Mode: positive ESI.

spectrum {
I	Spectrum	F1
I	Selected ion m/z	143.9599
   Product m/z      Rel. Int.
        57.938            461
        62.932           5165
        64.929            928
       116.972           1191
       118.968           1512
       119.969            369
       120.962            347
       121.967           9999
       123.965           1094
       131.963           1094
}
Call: Likely inorganic or metal-containing ion. It comes off at 668 s.

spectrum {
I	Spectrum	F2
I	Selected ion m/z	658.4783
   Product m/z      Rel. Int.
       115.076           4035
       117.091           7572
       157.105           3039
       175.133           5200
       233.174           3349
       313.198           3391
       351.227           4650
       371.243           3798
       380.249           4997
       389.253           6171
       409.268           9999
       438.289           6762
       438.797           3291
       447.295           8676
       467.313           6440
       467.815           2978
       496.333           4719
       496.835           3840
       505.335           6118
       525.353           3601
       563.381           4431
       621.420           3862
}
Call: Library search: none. No confident formula. It comes off at 674 s.

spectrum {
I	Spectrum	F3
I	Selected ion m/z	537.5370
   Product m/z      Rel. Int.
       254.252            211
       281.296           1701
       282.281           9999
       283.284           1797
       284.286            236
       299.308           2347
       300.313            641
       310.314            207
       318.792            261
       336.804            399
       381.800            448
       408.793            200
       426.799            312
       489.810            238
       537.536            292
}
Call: [M+H]+ of C34H68N2O2; a weak lead is N-[2-(hexadecanoylamino)ethyl]hexadecanamide, CCCCCCCCCCCCCCCC(=O)NCCNC(=O)CCCCCCCCCCCCCCC or something close to it. Likely class: Fatty Acyls. It comes off at 678 s.
Ranked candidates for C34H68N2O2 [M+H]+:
N-[2-(hexadecanoylamino)ethyl]hexadecanamide, CCCCCCCCCCCCCCCC(=O)NCCNC(=O)CCCCCCCCCCCCCCC: 66%
other: 34%
Peaks:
281.296 = C18H37N2+
282.281 = C18H36NO+
299.308 = C18H39N2O+
537.536 = precursor

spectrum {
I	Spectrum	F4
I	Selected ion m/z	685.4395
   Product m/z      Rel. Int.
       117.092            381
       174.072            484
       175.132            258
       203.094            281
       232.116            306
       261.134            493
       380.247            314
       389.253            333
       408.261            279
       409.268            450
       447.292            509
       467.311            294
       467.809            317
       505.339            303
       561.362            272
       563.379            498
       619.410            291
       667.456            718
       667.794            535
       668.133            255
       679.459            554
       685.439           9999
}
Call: Tentative composition C42H63NaO4P+. Another ion of the same compound would help confirm this. It comes off at 683 s.

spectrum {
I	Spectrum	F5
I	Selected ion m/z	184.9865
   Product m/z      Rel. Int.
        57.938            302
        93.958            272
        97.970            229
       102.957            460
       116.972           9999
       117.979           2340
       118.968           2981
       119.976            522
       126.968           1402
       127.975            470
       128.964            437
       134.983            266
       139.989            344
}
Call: Likely inorganic or metal-containing ion. It comes off at 684 s.

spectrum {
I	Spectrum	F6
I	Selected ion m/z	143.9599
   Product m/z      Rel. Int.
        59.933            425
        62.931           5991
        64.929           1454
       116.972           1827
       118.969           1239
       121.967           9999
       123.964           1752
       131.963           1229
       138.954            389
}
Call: Likely inorganic or metal-containing ion. It comes off at 700 s.

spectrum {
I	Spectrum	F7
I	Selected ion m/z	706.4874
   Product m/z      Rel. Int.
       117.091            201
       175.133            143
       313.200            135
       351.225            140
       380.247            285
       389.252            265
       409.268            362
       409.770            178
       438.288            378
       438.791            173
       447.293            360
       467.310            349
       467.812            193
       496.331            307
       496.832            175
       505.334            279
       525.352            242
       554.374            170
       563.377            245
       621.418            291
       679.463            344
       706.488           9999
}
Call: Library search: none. Tentative formulas, best first: C40H68NO9+ (78% of fragment height). It comes off at 718 s.

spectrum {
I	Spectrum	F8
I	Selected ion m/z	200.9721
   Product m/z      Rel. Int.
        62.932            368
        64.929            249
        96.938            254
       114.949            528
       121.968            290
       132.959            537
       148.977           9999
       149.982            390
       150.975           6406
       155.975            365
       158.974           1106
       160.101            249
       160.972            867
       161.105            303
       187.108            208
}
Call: Likely inorganic or metal-containing ion. It comes off at 730 s.

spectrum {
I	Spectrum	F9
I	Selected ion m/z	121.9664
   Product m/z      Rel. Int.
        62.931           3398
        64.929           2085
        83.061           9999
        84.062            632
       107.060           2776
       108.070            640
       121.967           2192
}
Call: Likely inorganic or metal-containing ion. This scan alone may not settle the call. It comes off at 731 s.

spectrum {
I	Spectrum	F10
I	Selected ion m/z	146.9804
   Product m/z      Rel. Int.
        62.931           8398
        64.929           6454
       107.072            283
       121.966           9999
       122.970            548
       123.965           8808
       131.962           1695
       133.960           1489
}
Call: Likely inorganic or metal-containing ion. It comes off at 731 s.

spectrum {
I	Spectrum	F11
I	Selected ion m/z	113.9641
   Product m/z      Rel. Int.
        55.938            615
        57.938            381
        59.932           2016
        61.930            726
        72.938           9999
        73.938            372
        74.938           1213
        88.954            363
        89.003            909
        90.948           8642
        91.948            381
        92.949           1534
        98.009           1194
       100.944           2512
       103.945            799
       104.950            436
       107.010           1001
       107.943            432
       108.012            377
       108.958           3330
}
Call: Likely inorganic or metal-containing ion. It comes off at 733 s.

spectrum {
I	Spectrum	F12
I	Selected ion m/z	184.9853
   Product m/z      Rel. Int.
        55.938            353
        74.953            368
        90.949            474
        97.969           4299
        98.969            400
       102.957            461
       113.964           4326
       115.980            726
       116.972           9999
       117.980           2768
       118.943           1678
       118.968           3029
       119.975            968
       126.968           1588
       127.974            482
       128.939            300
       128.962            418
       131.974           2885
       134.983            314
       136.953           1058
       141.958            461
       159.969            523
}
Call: Likely inorganic or metal-containing ion. It comes off at 733 s.

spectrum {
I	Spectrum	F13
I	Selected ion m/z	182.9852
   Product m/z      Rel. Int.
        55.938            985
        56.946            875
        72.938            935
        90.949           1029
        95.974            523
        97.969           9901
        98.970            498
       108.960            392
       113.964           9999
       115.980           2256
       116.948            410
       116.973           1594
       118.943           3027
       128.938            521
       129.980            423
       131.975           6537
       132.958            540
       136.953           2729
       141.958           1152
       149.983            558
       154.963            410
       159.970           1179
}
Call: Likely inorganic or metal-containing ion. It comes off at 746 s.

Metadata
Sample origin: Homo sapiens
Instrument: maXis
Preparation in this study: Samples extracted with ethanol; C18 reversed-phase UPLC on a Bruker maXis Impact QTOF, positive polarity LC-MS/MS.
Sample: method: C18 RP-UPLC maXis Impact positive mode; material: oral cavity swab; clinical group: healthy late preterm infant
